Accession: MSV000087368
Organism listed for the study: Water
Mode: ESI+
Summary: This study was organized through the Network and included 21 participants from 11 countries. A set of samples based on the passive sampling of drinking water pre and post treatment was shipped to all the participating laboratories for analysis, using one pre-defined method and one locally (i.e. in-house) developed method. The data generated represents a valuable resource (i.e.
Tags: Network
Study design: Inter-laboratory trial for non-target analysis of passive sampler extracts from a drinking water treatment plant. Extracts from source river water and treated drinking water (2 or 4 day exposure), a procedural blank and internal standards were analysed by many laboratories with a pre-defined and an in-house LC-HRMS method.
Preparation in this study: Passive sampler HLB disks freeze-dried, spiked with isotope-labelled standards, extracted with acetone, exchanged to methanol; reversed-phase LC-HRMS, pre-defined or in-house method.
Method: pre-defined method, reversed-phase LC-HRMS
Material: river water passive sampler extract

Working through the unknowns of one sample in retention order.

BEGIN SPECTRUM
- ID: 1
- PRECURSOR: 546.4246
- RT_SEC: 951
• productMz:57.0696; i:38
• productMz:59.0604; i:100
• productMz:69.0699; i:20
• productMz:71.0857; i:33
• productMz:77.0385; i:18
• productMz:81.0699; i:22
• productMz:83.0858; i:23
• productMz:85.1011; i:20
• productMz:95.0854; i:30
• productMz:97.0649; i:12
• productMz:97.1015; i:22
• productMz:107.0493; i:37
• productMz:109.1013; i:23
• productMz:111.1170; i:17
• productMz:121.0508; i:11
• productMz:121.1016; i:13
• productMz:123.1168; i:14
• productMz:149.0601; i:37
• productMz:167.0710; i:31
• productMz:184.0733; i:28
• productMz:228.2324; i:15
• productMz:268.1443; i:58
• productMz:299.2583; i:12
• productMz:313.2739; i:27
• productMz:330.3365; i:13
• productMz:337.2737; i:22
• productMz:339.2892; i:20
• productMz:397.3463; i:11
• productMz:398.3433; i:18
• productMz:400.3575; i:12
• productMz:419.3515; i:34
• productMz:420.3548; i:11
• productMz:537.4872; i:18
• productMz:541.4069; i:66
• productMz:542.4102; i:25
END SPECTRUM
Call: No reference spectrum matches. Formula: undetermined. By mass alone: 123.1168 C9H15+, 121.1016 C9H13+, 111.1170 C8H15+, 109.1013 C8H13+, 107.0493 C7H7O+, 97.1015 C7H13+, 97.0649 C6H9O+, 95.0854 C7H11+, 85.1011 C6H13+, 83.0858 C6H11+, 81.0699 C6H9+, 77.0385 C6H5+, 71.0857 C5H11+, 69.0699 C5H9+, 59.0604 C2H7N2+, 57.0696 C4H9+.

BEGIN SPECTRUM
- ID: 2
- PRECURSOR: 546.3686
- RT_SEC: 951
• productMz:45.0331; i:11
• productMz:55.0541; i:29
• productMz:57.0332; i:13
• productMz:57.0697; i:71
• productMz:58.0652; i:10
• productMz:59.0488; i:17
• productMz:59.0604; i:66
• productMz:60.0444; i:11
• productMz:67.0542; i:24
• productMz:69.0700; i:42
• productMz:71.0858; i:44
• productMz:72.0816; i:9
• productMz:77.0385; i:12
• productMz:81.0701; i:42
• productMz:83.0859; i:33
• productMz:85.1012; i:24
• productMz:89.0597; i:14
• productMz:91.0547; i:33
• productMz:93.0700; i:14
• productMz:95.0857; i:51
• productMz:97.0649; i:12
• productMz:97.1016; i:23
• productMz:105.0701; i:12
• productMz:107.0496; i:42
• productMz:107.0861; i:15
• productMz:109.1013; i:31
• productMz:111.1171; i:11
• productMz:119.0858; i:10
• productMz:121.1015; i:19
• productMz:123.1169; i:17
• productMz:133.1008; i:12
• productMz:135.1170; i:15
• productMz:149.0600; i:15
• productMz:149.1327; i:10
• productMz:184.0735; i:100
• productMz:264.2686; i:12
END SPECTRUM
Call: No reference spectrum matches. Formula: undetermined. By mass alone: 149.1327 C11H17+, 135.1170 C10H15+, 123.1169 C9H15+, 121.1015 C9H13+, 119.0858 C9H11+, 111.1171 C8H15+, 109.1013 C8H13+, 107.0496 C7H7O+, 105.0701 C8H9+, 97.1016 C7H13+, 97.0649 C6H9O+, 95.0857 C7H11+, 93.0700 C7H9+, 91.0547 C7H7+, 89.0597 C4H9O2+, 85.1012 C6H13+, 83.0859 C6H11+, 81.0701 C6H9+, 77.0385 C6H5+, 71.0858 C5H11+, 69.0700 C5H9+, 67.0542 C5H7+, 60.0444 C2H6NO+, 59.0604 C2H7N2+, 59.0488 C3H7O+, 58.0652 C3H8N+, 57.0697 C4H9+, 57.0332 C3H5O+, 55.0541 C4H7+, 45.0331 C2H5O+. Possible markers: 91.0547 (benzyl or tropylium).

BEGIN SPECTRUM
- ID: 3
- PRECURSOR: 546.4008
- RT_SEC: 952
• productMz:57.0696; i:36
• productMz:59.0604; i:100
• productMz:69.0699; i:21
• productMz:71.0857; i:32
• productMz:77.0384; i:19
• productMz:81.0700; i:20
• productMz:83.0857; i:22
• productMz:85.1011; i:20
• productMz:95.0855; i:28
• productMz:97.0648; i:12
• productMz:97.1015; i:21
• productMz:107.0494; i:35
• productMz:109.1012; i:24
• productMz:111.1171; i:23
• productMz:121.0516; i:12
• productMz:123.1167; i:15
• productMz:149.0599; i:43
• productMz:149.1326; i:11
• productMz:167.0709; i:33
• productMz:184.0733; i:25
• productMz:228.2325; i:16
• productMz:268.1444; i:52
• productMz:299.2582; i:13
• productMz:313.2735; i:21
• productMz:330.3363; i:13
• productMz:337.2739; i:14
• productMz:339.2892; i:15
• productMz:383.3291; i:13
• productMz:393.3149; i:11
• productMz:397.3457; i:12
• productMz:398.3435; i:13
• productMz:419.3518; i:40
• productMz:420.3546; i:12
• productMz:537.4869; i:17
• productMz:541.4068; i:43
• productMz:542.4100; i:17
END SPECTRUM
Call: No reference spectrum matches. Formula: undetermined. By mass alone: 167.0709 C9H11O3+, 149.1326 C11H17+, 123.1167 C9H15+, 111.1171 C8H15+, 109.1012 C8H13+, 107.0494 C7H7O+, 97.1015 C7H13+, 97.0648 C6H9O+, 95.0855 C7H11+, 85.1011 C6H13+, 83.0857 C6H11+, 81.0700 C6H9+, 77.0384 C6H5+, 71.0857 C5H11+, 69.0699 C5H9+, 59.0604 C2H7N2+, 57.0696 C4H9+.

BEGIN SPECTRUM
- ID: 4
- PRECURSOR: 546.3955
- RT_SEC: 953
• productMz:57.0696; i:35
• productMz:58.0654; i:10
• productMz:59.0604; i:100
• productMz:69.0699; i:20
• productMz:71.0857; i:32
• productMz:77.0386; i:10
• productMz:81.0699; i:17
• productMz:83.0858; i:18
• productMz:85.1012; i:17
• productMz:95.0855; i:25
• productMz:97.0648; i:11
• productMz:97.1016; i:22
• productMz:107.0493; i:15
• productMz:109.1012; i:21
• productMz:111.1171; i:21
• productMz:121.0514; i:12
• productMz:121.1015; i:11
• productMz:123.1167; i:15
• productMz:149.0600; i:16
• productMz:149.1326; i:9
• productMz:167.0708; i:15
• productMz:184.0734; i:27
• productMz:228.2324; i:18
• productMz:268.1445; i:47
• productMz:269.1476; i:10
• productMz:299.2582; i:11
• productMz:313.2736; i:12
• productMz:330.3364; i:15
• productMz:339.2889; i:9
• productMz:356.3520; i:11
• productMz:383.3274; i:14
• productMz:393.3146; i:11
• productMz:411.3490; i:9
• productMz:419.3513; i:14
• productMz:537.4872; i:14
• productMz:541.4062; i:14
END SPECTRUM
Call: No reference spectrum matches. Formula: undetermined. By mass alone: 167.0708 C9H11O3+, 149.1326 C11H17+, 123.1167 C9H15+, 121.1015 C9H13+, 111.1171 C8H15+, 109.1012 C8H13+, 107.0493 C7H7O+, 97.1016 C7H13+, 97.0648 C6H9O+, 95.0855 C7H11+, 85.1012 C6H13+, 83.0858 C6H11+, 81.0699 C6H9+, 77.0386 C6H5+, 71.0857 C5H11+, 69.0699 C5H9+, 59.0604 C2H7N2+, 58.0654 C3H8N+, 57.0696 C4H9+.

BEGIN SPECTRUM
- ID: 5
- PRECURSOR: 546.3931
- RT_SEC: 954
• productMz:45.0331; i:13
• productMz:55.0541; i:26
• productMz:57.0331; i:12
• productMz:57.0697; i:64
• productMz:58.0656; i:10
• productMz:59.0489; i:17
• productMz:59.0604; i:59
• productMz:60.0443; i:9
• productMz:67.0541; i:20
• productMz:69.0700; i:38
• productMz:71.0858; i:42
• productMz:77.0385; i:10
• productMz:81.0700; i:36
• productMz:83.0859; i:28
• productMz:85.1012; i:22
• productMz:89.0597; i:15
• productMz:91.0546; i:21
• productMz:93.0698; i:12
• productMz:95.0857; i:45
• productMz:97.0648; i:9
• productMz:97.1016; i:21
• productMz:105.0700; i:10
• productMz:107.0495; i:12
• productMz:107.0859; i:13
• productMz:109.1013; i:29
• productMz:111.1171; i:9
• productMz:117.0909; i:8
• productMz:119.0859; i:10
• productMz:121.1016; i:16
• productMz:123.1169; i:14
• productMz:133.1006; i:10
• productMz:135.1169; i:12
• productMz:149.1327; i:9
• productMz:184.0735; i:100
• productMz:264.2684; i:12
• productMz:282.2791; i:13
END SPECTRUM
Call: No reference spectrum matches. Formula: undetermined. By mass alone: 149.1327 C11H17+, 135.1169 C10H15+, 123.1169 C9H15+, 121.1016 C9H13+, 119.0859 C9H11+, 117.0909 C6H13O2+, 111.1171 C8H15+, 109.1013 C8H13+, 107.0859 C8H11+, 107.0495 C7H7O+, 105.0700 C8H9+, 97.1016 C7H13+, 97.0648 C6H9O+, 95.0857 C7H11+, 93.0698 C7H9+, 91.0546 C7H7+, 89.0597 C4H9O2+, 85.1012 C6H13+, 83.0859 C6H11+, 81.0700 C6H9+, 77.0385 C6H5+, 71.0858 C5H11+, 69.0700 C5H9+, 67.0541 C5H7+, 60.0443 C2H6NO+, 59.0604 C2H7N2+, 59.0489 C3H7O+, 58.0656 C3H8N+, 57.0697 C4H9+, 57.0331 C3H5O+, 55.0541 C4H7+, 45.0331 C2H5O+. Possible markers: 91.0546 (benzyl or tropylium).

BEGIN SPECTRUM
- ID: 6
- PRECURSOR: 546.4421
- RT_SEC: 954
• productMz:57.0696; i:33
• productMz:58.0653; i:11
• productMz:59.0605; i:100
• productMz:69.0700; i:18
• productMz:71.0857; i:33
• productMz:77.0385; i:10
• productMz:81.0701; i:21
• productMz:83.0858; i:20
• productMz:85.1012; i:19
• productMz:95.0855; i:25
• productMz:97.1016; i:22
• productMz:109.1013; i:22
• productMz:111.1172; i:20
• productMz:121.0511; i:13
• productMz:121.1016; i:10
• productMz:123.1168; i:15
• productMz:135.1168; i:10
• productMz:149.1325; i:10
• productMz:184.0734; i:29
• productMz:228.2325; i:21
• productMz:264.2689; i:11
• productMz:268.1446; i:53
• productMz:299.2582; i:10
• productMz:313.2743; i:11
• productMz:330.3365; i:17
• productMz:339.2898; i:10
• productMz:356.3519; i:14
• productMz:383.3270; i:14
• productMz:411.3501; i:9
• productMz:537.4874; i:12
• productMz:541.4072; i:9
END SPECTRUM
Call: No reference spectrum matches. Formula: undetermined. By mass alone: 149.1325 C11H17+, 135.1168 C10H15+, 123.1168 C9H15+, 121.1016 C9H13+, 111.1172 C8H15+, 109.1013 C8H13+, 97.1016 C7H13+, 95.0855 C7H11+, 85.1012 C6H13+, 83.0858 C6H11+, 81.0701 C6H9+, 77.0385 C6H5+, 71.0857 C5H11+, 69.0700 C5H9+, 59.0605 C2H7N2+, 58.0653 C3H8N+, 57.0696 C4H9+.

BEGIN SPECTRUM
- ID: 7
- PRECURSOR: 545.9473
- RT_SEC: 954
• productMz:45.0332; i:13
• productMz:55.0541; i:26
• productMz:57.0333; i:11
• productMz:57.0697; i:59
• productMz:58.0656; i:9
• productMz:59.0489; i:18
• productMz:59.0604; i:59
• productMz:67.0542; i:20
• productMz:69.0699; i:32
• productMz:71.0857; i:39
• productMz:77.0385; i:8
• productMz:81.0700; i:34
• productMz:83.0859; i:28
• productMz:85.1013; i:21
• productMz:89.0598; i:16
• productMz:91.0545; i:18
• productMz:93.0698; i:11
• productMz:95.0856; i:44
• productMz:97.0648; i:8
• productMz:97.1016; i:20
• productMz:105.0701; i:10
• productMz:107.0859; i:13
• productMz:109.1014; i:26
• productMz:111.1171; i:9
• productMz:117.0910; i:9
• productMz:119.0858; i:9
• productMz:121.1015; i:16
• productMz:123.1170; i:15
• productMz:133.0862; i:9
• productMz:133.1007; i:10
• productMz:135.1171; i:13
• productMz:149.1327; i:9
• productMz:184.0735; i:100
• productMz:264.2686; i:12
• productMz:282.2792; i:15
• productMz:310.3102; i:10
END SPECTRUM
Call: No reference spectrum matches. Formula: undetermined. By mass alone: 149.1327 C11H17+, 135.1171 C10H15+, 123.1170 C9H15+, 121.1015 C9H13+, 119.0858 C9H11+, 117.0910 C6H13O2+, 111.1171 C8H15+, 109.1014 C8H13+, 107.0859 C8H11+, 105.0701 C8H9+, 97.1016 C7H13+, 97.0648 C6H9O+, 95.0856 C7H11+, 93.0698 C7H9+, 91.0545 C7H7+, 89.0598 C4H9O2+, 85.1013 C6H13+, 83.0859 C6H11+, 81.0700 C6H9+, 77.0385 C6H5+, 71.0857 C5H11+, 69.0699 C5H9+, 67.0542 C5H7+, 59.0604 C2H7N2+, 59.0489 C3H7O+, 58.0656 C3H8N+, 57.0697 C4H9+, 57.0333 C3H5O+, 55.0541 C4H7+, 45.0332 C2H5O+. Possible markers: 91.0545 (benzyl or tropylium), 89.0598 (polyethylene glycol unit).

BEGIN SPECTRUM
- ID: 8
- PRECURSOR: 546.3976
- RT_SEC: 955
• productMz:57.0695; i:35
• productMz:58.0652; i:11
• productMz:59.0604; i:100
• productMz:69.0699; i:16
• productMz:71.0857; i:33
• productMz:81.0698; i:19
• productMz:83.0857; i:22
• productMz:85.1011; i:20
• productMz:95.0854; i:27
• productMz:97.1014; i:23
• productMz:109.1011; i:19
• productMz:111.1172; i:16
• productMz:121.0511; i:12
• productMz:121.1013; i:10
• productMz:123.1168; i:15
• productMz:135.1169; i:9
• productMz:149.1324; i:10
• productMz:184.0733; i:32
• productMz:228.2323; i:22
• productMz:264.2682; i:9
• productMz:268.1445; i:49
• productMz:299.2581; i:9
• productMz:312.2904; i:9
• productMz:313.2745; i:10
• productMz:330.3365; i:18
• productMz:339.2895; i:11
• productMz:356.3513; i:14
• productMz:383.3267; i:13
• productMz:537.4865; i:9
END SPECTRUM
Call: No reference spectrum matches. Formula: undetermined. By mass alone: 149.1324 C11H17+, 135.1169 C10H15+, 123.1168 C9H15+, 121.1013 C9H13+, 111.1172 C8H15+, 109.1011 C8H13+, 97.1014 C7H13+, 95.0854 C7H11+, 85.1011 C6H13+, 83.0857 C6H11+, 81.0698 C6H9+, 71.0857 C5H11+, 69.0699 C5H9+, 59.0604 C2H7N2+, 58.0652 C3H8N+, 57.0695 C4H9+.

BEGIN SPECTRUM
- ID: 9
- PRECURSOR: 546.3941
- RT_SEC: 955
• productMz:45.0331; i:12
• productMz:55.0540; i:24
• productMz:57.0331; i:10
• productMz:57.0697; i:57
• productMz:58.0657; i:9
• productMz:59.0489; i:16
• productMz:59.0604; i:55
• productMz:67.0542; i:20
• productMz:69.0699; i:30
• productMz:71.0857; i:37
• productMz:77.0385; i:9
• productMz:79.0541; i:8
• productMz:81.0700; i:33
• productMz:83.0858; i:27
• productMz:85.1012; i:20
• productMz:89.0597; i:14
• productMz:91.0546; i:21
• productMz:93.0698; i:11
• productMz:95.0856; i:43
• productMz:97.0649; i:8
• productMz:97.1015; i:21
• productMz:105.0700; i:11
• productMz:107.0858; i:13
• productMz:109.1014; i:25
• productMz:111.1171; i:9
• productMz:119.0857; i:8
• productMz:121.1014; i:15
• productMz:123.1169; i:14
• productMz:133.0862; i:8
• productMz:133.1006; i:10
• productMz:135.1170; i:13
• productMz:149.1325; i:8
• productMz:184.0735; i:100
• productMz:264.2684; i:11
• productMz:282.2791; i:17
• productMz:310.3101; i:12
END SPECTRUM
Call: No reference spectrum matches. Formula: undetermined. By mass alone: 149.1325 C11H17+, 135.1170 C10H15+, 123.1169 C9H15+, 121.1014 C9H13+, 119.0857 C9H11+, 111.1171 C8H15+, 109.1014 C8H13+, 107.0858 C8H11+, 105.0700 C8H9+, 97.1015 C7H13+, 97.0649 C6H9O+, 95.0856 C7H11+, 93.0698 C7H9+, 91.0546 C7H7+, 89.0597 C4H9O2+, 85.1012 C6H13+, 83.0858 C6H11+, 81.0700 C6H9+, 79.0541 C6H7+, 77.0385 C6H5+, 71.0857 C5H11+, 69.0699 C5H9+, 67.0542 C5H7+, 59.0604 C2H7N2+, 59.0489 C3H7O+, 57.0697 C4H9+, 57.0331 C3H5O+, 55.0540 C4H7+, 45.0331 C2H5O+. Possible markers: 91.0546 (benzyl or tropylium).

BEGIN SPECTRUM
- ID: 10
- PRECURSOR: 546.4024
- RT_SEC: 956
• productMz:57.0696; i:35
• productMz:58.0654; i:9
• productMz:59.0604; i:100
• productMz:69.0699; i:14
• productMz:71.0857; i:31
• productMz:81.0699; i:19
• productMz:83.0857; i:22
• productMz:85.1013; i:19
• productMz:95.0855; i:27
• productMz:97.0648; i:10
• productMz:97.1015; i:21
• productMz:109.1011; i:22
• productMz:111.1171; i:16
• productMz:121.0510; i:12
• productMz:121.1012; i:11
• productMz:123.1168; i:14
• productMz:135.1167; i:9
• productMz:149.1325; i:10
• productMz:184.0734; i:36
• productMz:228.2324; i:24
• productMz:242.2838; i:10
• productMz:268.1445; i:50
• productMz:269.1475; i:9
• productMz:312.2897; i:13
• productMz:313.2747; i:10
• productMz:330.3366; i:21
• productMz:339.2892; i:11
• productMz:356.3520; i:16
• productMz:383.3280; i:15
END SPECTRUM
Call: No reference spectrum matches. Formula: undetermined. By mass alone: 149.1325 C11H17+, 135.1167 C10H15+, 123.1168 C9H15+, 121.1012 C9H13+, 111.1171 C8H15+, 109.1011 C8H13+, 97.1015 C7H13+, 97.0648 C6H9O+, 95.0855 C7H11+, 85.1013 C6H13+, 83.0857 C6H11+, 81.0699 C6H9+, 71.0857 C5H11+, 69.0699 C5H9+, 59.0604 C2H7N2+, 58.0654 C3H8N+, 57.0696 C4H9+.

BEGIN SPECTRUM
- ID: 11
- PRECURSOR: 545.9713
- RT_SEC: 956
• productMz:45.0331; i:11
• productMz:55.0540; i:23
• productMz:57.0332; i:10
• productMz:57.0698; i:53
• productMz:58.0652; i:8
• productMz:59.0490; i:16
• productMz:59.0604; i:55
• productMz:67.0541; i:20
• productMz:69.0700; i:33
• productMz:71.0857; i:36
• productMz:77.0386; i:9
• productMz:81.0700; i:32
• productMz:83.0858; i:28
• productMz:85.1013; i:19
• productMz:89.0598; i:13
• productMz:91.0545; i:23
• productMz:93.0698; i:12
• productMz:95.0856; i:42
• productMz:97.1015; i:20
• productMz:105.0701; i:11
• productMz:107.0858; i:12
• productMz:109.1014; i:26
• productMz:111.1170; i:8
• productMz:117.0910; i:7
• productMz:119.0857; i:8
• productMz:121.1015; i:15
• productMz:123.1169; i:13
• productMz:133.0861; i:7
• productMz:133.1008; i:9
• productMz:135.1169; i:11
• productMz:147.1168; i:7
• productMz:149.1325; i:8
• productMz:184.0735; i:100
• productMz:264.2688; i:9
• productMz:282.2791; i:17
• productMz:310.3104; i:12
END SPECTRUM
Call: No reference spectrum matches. Formula: undetermined. By mass alone: 149.1325 C11H17+, 147.1168 C11H15+, 135.1169 C10H15+, 123.1169 C9H15+, 121.1015 C9H13+, 119.0857 C9H11+, 117.0910 C6H13O2+, 111.1170 C8H15+, 109.1014 C8H13+, 107.0858 C8H11+, 105.0701 C8H9+, 97.1015 C7H13+, 95.0856 C7H11+, 93.0698 C7H9+, 91.0545 C7H7+, 89.0598 C4H9O2+, 85.1013 C6H13+, 83.0858 C6H11+, 81.0700 C6H9+, 77.0386 C6H5+, 71.0857 C5H11+, 69.0700 C5H9+, 67.0541 C5H7+, 59.0604 C2H7N2+, 59.0490 C3H7O+, 58.0652 C3H8N+, 57.0698 C4H9+, 57.0332 C3H5O+, 55.0540 C4H7+, 45.0331 C2H5O+. Possible markers: 91.0545 (benzyl or tropylium).

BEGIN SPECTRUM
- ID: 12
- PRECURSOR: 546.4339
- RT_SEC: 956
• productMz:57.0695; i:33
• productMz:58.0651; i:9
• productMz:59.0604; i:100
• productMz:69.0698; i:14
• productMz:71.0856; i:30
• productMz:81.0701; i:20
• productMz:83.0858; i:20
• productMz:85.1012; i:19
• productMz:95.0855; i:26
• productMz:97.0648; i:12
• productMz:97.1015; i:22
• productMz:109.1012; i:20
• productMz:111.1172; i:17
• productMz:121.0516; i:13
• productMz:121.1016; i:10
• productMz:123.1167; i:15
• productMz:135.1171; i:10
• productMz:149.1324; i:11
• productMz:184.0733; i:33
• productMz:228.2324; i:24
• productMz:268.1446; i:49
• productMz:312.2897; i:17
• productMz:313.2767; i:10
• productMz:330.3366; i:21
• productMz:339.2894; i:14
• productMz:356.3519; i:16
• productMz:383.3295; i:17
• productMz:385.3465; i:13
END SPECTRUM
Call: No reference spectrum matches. Formula: undetermined. By mass alone: 149.1324 C11H17+, 135.1171 C10H15+, 123.1167 C9H15+, 121.1016 C9H13+, 111.1172 C8H15+, 109.1012 C8H13+, 97.1015 C7H13+, 97.0648 C6H9O+, 95.0855 C7H11+, 85.1012 C6H13+, 83.0858 C6H11+, 81.0701 C6H9+, 71.0856 C5H11+, 69.0698 C5H9+, 59.0604 C2H7N2+, 58.0651 C3H8N+, 57.0695 C4H9+.

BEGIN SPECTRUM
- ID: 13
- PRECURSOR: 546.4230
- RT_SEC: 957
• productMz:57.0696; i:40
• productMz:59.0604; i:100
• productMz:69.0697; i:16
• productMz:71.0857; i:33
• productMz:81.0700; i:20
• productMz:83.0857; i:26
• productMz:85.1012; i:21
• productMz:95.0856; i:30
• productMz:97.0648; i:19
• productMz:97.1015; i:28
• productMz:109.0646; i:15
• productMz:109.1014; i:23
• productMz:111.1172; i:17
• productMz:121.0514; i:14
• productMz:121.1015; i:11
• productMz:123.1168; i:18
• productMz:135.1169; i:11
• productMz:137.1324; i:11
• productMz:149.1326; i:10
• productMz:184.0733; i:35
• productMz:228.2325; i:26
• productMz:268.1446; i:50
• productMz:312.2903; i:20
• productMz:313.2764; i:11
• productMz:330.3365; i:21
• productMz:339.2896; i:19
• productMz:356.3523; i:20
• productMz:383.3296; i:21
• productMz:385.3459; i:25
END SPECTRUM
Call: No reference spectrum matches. Formula: undetermined. By mass alone: 149.1326 C11H17+, 137.1324 C10H17+, 135.1169 C10H15+, 123.1168 C9H15+, 121.1015 C9H13+, 111.1172 C8H15+, 109.1014 C8H13+, 109.0646 C7H9O+, 97.1015 C7H13+, 97.0648 C6H9O+, 95.0856 C7H11+, 85.1012 C6H13+, 83.0857 C6H11+, 81.0700 C6H9+, 71.0857 C5H11+, 69.0697 C5H9+, 59.0604 C2H7N2+, 57.0696 C4H9+.

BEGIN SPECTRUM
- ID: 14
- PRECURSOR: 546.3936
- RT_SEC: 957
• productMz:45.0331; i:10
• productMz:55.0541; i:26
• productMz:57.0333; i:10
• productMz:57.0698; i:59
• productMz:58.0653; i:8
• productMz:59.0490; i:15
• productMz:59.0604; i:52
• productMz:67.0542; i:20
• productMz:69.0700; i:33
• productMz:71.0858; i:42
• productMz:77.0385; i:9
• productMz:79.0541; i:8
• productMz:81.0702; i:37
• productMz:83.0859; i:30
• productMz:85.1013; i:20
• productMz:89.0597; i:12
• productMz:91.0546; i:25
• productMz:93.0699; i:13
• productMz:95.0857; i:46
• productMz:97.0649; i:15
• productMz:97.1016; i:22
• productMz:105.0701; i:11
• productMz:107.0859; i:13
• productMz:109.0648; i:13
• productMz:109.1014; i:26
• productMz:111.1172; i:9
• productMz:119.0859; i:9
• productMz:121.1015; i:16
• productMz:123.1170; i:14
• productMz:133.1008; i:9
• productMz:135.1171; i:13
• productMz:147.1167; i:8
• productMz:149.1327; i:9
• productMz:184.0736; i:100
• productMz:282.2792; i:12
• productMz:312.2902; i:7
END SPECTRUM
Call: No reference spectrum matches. Formula: undetermined. By mass alone: 149.1327 C11H17+, 147.1167 C11H15+, 135.1171 C10H15+, 123.1170 C9H15+, 121.1015 C9H13+, 119.0859 C9H11+, 111.1172 C8H15+, 109.1014 C8H13+, 109.0648 C7H9O+, 107.0859 C8H11+, 105.0701 C8H9+, 97.1016 C7H13+, 97.0649 C6H9O+, 95.0857 C7H11+, 93.0699 C7H9+, 91.0546 C7H7+, 89.0597 C4H9O2+, 85.1013 C6H13+, 83.0859 C6H11+, 81.0702 C6H9+, 79.0541 C6H7+, 77.0385 C6H5+, 71.0858 C5H11+, 69.0700 C5H9+, 67.0542 C5H7+, 59.0604 C2H7N2+, 59.0490 C3H7O+, 58.0653 C3H8N+, 57.0698 C4H9+, 57.0333 C3H5O+, 55.0541 C4H7+, 45.0331 C2H5O+. Possible markers: 91.0546 (benzyl or tropylium).

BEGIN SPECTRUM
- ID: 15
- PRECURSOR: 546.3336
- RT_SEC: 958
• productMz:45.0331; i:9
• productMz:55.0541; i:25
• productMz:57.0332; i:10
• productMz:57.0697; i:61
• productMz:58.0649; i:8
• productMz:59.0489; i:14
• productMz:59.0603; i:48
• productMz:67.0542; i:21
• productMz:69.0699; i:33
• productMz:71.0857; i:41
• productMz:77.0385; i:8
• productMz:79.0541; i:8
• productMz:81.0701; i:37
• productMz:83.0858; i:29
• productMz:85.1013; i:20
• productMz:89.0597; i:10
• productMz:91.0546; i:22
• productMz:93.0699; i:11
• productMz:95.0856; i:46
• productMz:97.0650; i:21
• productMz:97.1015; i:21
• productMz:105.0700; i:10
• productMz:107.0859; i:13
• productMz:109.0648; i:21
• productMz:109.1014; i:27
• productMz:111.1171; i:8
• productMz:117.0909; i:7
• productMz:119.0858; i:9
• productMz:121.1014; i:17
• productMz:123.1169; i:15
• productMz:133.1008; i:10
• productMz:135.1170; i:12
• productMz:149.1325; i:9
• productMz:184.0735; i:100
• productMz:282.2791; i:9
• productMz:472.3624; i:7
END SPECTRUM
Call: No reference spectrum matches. Formula: undetermined. By mass alone: 149.1325 C11H17+, 135.1170 C10H15+, 123.1169 C9H15+, 121.1014 C9H13+, 119.0858 C9H11+, 117.0909 C6H13O2+, 111.1171 C8H15+, 109.1014 C8H13+, 109.0648 C7H9O+, 107.0859 C8H11+, 105.0700 C8H9+, 97.1015 C7H13+, 97.0650 C6H9O+, 95.0856 C7H11+, 93.0699 C7H9+, 91.0546 C7H7+, 89.0597 C4H9O2+, 85.1013 C6H13+, 83.0858 C6H11+, 81.0701 C6H9+, 79.0541 C6H7+, 77.0385 C6H5+, 71.0857 C5H11+, 69.0699 C5H9+, 67.0542 C5H7+, 59.0603 C2H7N2+, 59.0489 C3H7O+, 58.0649 C3H8N+, 57.0697 C4H9+, 57.0332 C3H5O+, 55.0541 C4H7+, 45.0331 C2H5O+. Possible markers: 91.0546 (benzyl or tropylium).

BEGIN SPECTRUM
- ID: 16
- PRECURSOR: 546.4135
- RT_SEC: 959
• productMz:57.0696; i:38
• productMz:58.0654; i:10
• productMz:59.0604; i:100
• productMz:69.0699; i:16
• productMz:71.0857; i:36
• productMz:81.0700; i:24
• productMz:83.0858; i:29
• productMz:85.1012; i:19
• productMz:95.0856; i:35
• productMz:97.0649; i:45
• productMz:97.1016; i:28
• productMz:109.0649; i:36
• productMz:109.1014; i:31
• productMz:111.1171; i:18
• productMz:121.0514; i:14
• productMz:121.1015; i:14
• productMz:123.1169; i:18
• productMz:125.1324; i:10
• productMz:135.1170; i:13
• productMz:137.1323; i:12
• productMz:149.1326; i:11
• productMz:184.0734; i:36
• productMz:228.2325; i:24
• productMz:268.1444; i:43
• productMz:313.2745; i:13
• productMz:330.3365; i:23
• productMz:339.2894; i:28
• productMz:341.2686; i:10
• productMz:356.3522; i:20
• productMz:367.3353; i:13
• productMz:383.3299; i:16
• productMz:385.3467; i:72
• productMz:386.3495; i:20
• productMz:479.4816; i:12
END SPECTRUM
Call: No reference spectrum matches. Formula: undetermined. By mass alone: 149.1326 C11H17+, 137.1323 C10H17+, 135.1170 C10H15+, 125.1324 C9H17+, 123.1169 C9H15+, 121.1015 C9H13+, 111.1171 C8H15+, 109.1014 C8H13+, 109.0649 C7H9O+, 97.1016 C7H13+, 97.0649 C6H9O+, 95.0856 C7H11+, 85.1012 C6H13+, 83.0858 C6H11+, 81.0700 C6H9+, 71.0857 C5H11+, 69.0699 C5H9+, 59.0604 C2H7N2+, 58.0654 C3H8N+, 57.0696 C4H9+.
